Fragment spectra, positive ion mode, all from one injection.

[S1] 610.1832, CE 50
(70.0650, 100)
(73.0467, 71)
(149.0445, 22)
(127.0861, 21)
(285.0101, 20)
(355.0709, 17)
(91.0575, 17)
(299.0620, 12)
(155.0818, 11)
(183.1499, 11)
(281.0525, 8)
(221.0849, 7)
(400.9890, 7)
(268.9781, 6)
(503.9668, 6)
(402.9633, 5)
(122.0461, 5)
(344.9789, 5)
Reads as siloxane background ion. A better scan would help confirm this. The spectrum may be mixed. It comes off at 0.9 min.

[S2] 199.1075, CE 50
(86.0963, 100) "C5H12N+"
(72.0807, 59) "C4H10N+"
(70.0650, 23) "C4H8N+"
(69.0697, 13) "C5H9+"
(153.1021, 9) "C8H13N2O+ (loss of CH2O2)"
(55.0541, 7) "C4H7+"
(125.0711, 5) "C6H9N2O+ (loss of C3H6O2)"
(105.0698, 5) "C8H9+ (loss of CH6N2O3)"
(181.0976, 3)
Ion C9H15N2O3+, likely [M+H]+ of C9H14N2O3; structure open. The spectrum may be mixed. It comes off at 0.9 min.

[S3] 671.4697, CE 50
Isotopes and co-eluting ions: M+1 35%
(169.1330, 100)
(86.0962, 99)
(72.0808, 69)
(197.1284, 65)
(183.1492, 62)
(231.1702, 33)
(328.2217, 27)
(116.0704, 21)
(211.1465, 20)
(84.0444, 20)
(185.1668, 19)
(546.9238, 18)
Small ions: 169.1330 C9H17N2O+, 116.0704 C5H10NO2+, 86.0962 C5H12N+, 84.0444 C4H6NO+, 72.0808 C4H10N+. Possible markers: 86.0962 (leucine or isoleucine immonium), 84.0444 (glutamate or glutamine fragment). Ranked ion formulas (unconfirmed): C33H63N6O8+ (score 0.45, explains 83%). It comes off at 0.9 min.

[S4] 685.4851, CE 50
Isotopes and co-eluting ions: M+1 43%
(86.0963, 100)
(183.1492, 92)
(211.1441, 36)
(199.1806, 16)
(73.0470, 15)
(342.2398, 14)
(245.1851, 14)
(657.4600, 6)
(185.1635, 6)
Small ions: 86.0963 C5H12N+. Possible markers: 86.0963 (leucine or isoleucine immonium). It comes off at 0.9 min.

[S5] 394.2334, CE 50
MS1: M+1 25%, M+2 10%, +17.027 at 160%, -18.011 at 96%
(136.0757, 100) "C8H10NO+"
(72.0807, 80) "C4H10N+"
(86.0965, 49) "C5H12N+"
(91.0544, 20) "C7H7+"
(120.0810, 14) "C8H10N+"
(235.1445, 12) "C13H19N2O2+"
(119.0493, 10) "C8H7O+"
(185.1656, 10) "C10H21N2O+"
(70.0650, 9) "C4H8N+"
(110.0714, 8) "C5H8N3+"
(55.0542, 8) "C4H7+"
[M+H]+ of C20H31N3O5; a weak lead is Tyr-Val-Leu, CC(C)CC(NC(=O)C(NC(=O)C(N)Cc1ccc(O)cc1)C(C)C)C(=O)O or something close to it. It comes off at 1.0 min.
Chance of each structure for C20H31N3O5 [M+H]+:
  Tyr-Val-Leu, CC(C)CC(NC(=O)C(NC(=O)C(N)Cc1ccc(O)cc1)C(C)C)C(=O)O (0.25)
  Tyr-Val-Ile, CCC(C)C(NC(=O)C(NC(=O)C(N)Cc1ccc(O)cc1)C(C)C)C(=O)O (0.07)
  other (0.68)

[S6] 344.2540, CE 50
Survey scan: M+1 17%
(86.0963, 100) "C5H12N+"
(72.0807, 10) "C4H10N+"
(199.1805, 9) "C11H23N2O+"
(69.0698, 7) "C5H9+"
(70.0649, 4) "C4H8N+"
(185.1650, 3)
[M+H]+ of C17H33N3O4; a weak lead is Leu-Ile-Val, CCC(C)C(NC(=O)C(N)CC(C)C)C(=O)NC(C(=O)O)C(C)C or something close to it. It comes off at 1.0 min.
Chance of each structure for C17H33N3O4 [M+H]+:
  Ile-Ile-Val, CCC(C)C(N)C(=O)NC(C(=O)NC(C(=O)O)C(C)C)C(C)CC (0.18)
  Leu-Ile-Val, CCC(C)C(NC(=O)C(N)CC(C)C)C(=O)NC(C(=O)O)C(C)C (0.07)
  Ile-Leu-Val, CCC(C)C(N)C(=O)NC(CC(C)C)C(=O)NC(C(=O)O)C(C)C (0.07)
  Leu-Leu-Val, CC(C)CC(N)C(=O)NC(CC(C)C)C(=O)NC(C(=O)O)C(C)C (0.05)
  other (0.63)

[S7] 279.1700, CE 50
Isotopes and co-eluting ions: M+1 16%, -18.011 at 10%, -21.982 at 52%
(120.0807, 100) "C8H10N+"
(86.0964, 35) "C5H12N+"
(103.0543, 10) "C8H7+"
(70.0650, 8) "C4H8N+"
[M+H]+ of C15H22N2O3; a weak lead is H-Leu-Phe-OH, CC(C)CC(N)C(=O)NC(Cc1ccccc1)C(=O)O or something close to it. Likely class: Carboxylic acids and derivatives. It comes off at 1.0 min.
Chance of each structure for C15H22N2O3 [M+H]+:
  H-Leu-Phe-OH, CC(C)CC(N)C(=O)NC(Cc1ccccc1)C(=O)O (0.16)
  Phenylalanylisoleucine, CCC(C)C(NC(=O)C(N)Cc1ccccc1)C(=O)O (0.11)
  H-Ile-Phe, CCC(C)C(N)C(=O)NC(Cc1ccccc1)C(=O)O (0.08)
  H-Phe-Leu-OH, CC(C)CC(NC(=O)C(N)Cc1ccccc1)C(=O)O (0.03)
  other (0.62)

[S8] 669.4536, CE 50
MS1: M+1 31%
(183.1489, 100) "C10H19N2O+"
(86.0963, 82) "C5H12N+"
(169.1331, 47) "C9H17N2O+"
(211.1439, 44) "C11H19N2O2+"
(197.1277, 33) "C10H17N2O2+"
(72.0808, 27) "C4H10N+"
(127.0869, 22) "C6H11N2O+"
(255.0047, 18)
Ion formula probably C33H61N6O8+. It comes off at 1.0 min.

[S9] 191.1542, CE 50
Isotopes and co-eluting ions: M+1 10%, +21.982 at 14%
(191.1543, 100) "C12H19N2+ precursor"
(149.1071, 5) "C9H13N2+ (loss of C3H6)"
(84.0807, 1) "C5H10N+"
Ion C12H19N2+, likely [M+H]+ of C12H18N2; structure open. It comes off at 1.0 min.

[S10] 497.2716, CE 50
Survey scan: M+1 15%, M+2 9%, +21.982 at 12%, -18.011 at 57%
(70.0650, 100) "C4H8N+"
(127.0865, 39) "C6H11N2O+"
(155.0815, 27) "C7H11N2O2+"
(187.1073, 13) "C8H15N2O3+"
(72.0806, 8) "C4H10N+"
(244.1295, 7) "C10H18N3O4+"
(236.1399, 4)
[M+H]+ of C22H36N6O7; a weak lead is CC(NC(=O)C1CCCN1C(=O)CNC(=O)C(NC(=O)C1CCCN1C(=O)CN)C(C)C)C(=O)O or something close to it. Likely class: Polypeptides. It comes off at 1.0 min.
Chance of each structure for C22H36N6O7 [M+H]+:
  CC(NC(=O)C1CCCN1C(=O)CNC(=O)C(NC(=O)C1CCCN1C(=O)CN)C(C)C)C(=O)O (0.41)
  other (0.59)

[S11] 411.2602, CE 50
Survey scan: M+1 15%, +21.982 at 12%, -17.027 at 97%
(70.0650, 100) "C4H8N+"
(213.1226, 32) "C10H17N2O3+"
(72.0806, 21) "C4H10N+"
(116.0710, 14) "C5H10NO2+"
(120.0804, 6) "C8H10N+"
(171.1486, 4) "C9H19N2O+"
(305.8230, 4)
(140.0833, 4)
[M+H]+ of C20H34N4O5; a weak lead is CC(C)C(N)C(=O)NC(C(=O)N1CCCC1C(=O)N1CCCC1C(=O)O)C(C)C or something close to it. Likely class: Polypeptides. It comes off at 1.0 min.
Chance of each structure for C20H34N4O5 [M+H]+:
  CC(C)C(N)C(=O)NC(C(=O)N1CCCC1C(=O)N1CCCC1C(=O)O)C(C)C (0.48)
  other (0.52)

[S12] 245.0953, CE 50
(86.0963, 100) "C5H12N+"
(70.0650, 6) "C4H8N+"
(181.0972, 4) "C9H13N2O2+ (loss of CH4OS)"
(120.0807, 4)
Ion C10H17N2O3S+, likely [M+H]+ of C10H16N2O3S; structure open. Likely class: Carboxylic acids and derivatives. The spectrum may be mixed. It comes off at 1.0 min.
Chance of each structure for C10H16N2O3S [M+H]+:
  Cyclo(L-Pro-OMet), C[S+]([O-])CCC1NC(=O)C2CCCN2C1=O (0.15)
  other (0.85)

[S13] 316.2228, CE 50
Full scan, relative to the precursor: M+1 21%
(72.0807, 100) "C4H10N+"
(171.1492, 15) "C9H19N2O+"
(55.0542, 8) "C4H7+"
(86.0964, 8) "C5H12N+"
(146.0599, 8) "C9H8NO+"
(70.0649, 3)
Likely CC(C)C(N)C(=O)NC(C(=O)NC(C(=O)O)C(C)C)C(C)C or a close isomer (C15H29N3O4, [M+H]+). Likely class: Polypeptides. It comes off at 1.0 min.
Chance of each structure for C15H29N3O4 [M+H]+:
  CC(C)C(N)C(=O)NC(C(=O)NC(C(=O)O)C(C)C)C(C)C (0.77)
  other (0.23)

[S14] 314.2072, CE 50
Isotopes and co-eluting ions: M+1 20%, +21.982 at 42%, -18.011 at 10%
(70.0650, 100) "C4H8N+"
(169.1334, 20) "C9H17N2O+"
(72.0807, 14) "C4H10N+"
[M+H]+ of C15H27N3O4; a weak lead is Pro-Val-Val, CC(C)C(NC(=O)C(NC(=O)C1CCCN1)C(C)C)C(=O)O or something close to it. It comes off at 1.0 min.
Chance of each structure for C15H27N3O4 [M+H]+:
  Pro-Val-Val, CC(C)C(NC(=O)C(NC(=O)C1CCCN1)C(C)C)C(=O)O (0.67)
  other (0.33)

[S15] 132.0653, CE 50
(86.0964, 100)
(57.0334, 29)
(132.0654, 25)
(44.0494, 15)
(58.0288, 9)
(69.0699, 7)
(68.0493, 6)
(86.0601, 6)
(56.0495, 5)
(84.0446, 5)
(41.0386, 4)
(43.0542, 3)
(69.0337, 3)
Composition C5H10NO3+; not identified further. Some main peaks are unassigned, so the spectrum may be mixed. The spectrum may be mixed. It comes off at 1.0 min.

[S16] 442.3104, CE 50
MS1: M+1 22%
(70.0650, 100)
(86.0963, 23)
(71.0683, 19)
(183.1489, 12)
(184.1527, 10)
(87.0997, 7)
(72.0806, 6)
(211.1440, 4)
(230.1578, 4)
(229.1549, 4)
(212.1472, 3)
Ion C22H41N4O5+, likely [M+H]+ of C22H40N4O5; structure open. The selected precursor is its M+1 isotope peak. It comes off at 1.0 min.

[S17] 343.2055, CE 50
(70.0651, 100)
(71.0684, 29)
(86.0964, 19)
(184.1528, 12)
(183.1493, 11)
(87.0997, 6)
Ion C16H28N3O5+, likely [M+H]+ of C16H27N3O5; structure open. The selected precursor is its M+1 isotope peak. The spectrum may be mixed. It comes off at 1.0 min.

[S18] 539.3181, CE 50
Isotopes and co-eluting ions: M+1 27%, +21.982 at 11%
(70.0651, 100) "C4H8N+"
(127.0867, 26) "C6H11N2O+"
(155.0815, 21) "C7H11N2O2+"
(86.0965, 9) "C5H12N+"
(215.1394, 6) "C10H19N2O3+"
(169.1335, 6) "C9H17N2O+"
(183.1498, 5) "C10H19N2O+"
(272.1633, 4)
(72.0808, 4)
(226.1543, 3)
[M+H]+ of C25H42N6O7; a weak lead is CCC(C)C(NC(=O)C1CCCN1C(=O)CN)C(=O)NCC(=O)N1CCCC1C(=O)NC(C(=O)O)C(C)C or something close to it. Likely class: Polypeptides. It comes off at 1.0 min.
Chance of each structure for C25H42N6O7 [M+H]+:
  CCC(C)C(NC(=O)C1CCCN1C(=O)CN)C(=O)NCC(=O)N1CCCC1C(=O)NC(C(=O)O)C(C)C (0.18)
  CC(C)CC(NC(=O)C1CCCN1C(=O)CN)C(=O)NCC(=O)N1CCCC1C(=O)NC(C(=O)O)C(C)C (in silico) (0.05)
  other (0.77)

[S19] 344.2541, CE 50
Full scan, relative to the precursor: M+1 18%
(86.0964, 100) "C5H12N+"
(72.0807, 14) "C4H10N+"
(199.1802, 9) "C11H23N2O+"
(69.0698, 7) "C5H9+"
(70.0649, 5) "C4H8N+"
(185.1657, 4) "C10H21N2O+"
[M+H]+ of C17H33N3O4; a weak lead is Leu-Ile-Val, CCC(C)C(NC(=O)C(N)CC(C)C)C(=O)NC(C(=O)O)C(C)C or something close to it. It comes off at 1.0 min.
Chance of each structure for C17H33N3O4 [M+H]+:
  Ile-Ile-Val, CCC(C)C(N)C(=O)NC(C(=O)NC(C(=O)O)C(C)C)C(C)CC (0.18)
  Leu-Ile-Val, CCC(C)C(NC(=O)C(N)CC(C)C)C(=O)NC(C(=O)O)C(C)C (0.07)
  Ile-Leu-Val, CCC(C)C(N)C(=O)NC(CC(C)C)C(=O)NC(C(=O)O)C(C)C (0.07)
  Leu-Leu-Val, CC(C)CC(N)C(=O)NC(CC(C)C)C(=O)NC(C(=O)O)C(C)C (0.05)
  other (0.63)

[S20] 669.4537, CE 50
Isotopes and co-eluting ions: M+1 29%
(183.1497, 100) "C10H19N2O+"
(211.1438, 65) "C11H19N2O2+"
(86.0964, 53) "C5H12N+"
(169.1342, 48) "C9H17N2O+"
(113.8694, 17)
Ion formula probably C33H61N6O8+. A better scan would help confirm this. It comes off at 1.1 min.

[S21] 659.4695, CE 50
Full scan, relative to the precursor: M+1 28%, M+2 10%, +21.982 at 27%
(86.0964, 100) "C5H12N+"
(72.0807, 73) "C4H10N+"
(70.0651, 28) "C4H8N+"
(199.1814, 21)
(171.1492, 19) "C9H19N2O+"
(227.1750, 14) "C12H23N2O2+"
(199.1439, 11) "C10H19N2O2+"
(558.4610, 7)
(298.7218, 7)
(446.0021, 7)
(288.2419, 7)
(496.1452, 7)
(219.8080, 7)
(70.9826, 6)
Ion formula probably C32H63N6O8+. It comes off at 1.1 min.
Chance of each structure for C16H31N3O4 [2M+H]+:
  Val-Leu-Val, CC(C)CC(NC(=O)C(N)C(C)C)C(=O)NC(C(=O)O)C(C)C (0.18)
  Val-Val-Ile, CCC(C)C(NC(=O)C(NC(=O)C(N)C(C)C)C(C)C)C(=O)O (0.08)
  Val-Ile-Val, CCC(C)C(NC(=O)C(N)C(C)C)C(=O)NC(C(=O)O)C(C)C (0.05)
  Val-Val-Leu, CC(C)CC(NC(=O)C(NC(=O)C(N)C(C)C)C(C)C)C(=O)O (0.04)
  other (0.65)

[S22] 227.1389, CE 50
(86.0963, 100) "C5H12N+"
(68.0493, 10) "C4H6N+"
(69.0698, 9) "C5H9+"
(70.0650, 9) "C4H8N+"
(181.1336, 9) "C10H17N2O+ (loss of CH2O2)"
(82.0648, 8) "C5H8N+"
(153.1392, 8) "C9H17N2+ (loss of C2H2O3)"
(86.0602, 4) "C4H8NO+"
(125.0713, 3)
(58.0653, 3)
Ion C11H19N2O3+, likely [M+H]+ of C11H18N2O3; structure open. Likely class: Carboxylic acids and derivatives. The spectrum may be mixed. It comes off at 1.1 min.
Chance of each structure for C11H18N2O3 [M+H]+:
  CCC(C)C1NC(=O)C2C(O)CCN2C1=O (0.08)
  CCC(C)C1NC(=O)C2CCC(O)N2C1=O (0.05)
  cyclo(2-Hydroxy-Pro-Leu), CC(C)CC1NC(=O)C2(O)CCCN2C1=O (0.04)
  Staphyloamide A, CCC(C)C1NC(=O)C2(O)CCCN2C1=O (0.04)
  CC(C)CC1NC(=O)C2C(O)CCN2C1=O (0.03)
  other (0.76)

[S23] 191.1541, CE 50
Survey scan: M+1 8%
(191.1542, 100) "C12H19N2+ precursor"
(149.1074, 7) "C9H13N2+ (loss of C3H6)"
(120.0802, 3) "C8H10N+ (loss of C4H9N)"
(149.0584, 2)
Ion C12H19N2+, likely [M+H]+ of C12H18N2; structure open. It comes off at 1.1 min.

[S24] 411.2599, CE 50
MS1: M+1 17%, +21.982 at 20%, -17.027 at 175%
(70.0650, 100) "C4H8N+"
(213.1236, 29) "C10H17N2O3+"
(72.0807, 26) "C4H10N+"
(116.0699, 14) "C5H10NO2+"
(178.8822, 7)
[M+H]+ of C20H34N4O5; a weak lead is CC(C)C(N)C(=O)NC(C(=O)N1CCCC1C(=O)N1CCCC1C(=O)O)C(C)C or something close to it. Likely class: Polypeptides. It comes off at 1.1 min.
Chance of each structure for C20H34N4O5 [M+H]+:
  CC(C)C(N)C(=O)NC(C(=O)N1CCCC1C(=O)N1CCCC1C(=O)O)C(C)C (0.48)
  other (0.52)

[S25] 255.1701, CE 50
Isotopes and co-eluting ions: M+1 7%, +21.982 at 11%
(70.0651, 100) "C4H8N+"
(158.1183, 30) "C8H16NO2+ (loss of C5H7NO)"
(112.1122, 17) "C7H14N+"
(86.0967, 9) "C5H12N+"
(102.0550, 8) "C4H8NO2+"
(56.0496, 7) "C3H6N+"
Ion C13H23N2O3+, likely [M+H]+ of C13H22N2O3; structure open. Likely class: Carboxylic acids and derivatives. It comes off at 1.1 min.

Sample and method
Organism or sample type: Escherichia coli
MS platform: Thermo Orbitrap Exploris 240
Strain: clinical isolate
Dose: 4x MIC
Material: culture supernatant
Time: 4 h
Title: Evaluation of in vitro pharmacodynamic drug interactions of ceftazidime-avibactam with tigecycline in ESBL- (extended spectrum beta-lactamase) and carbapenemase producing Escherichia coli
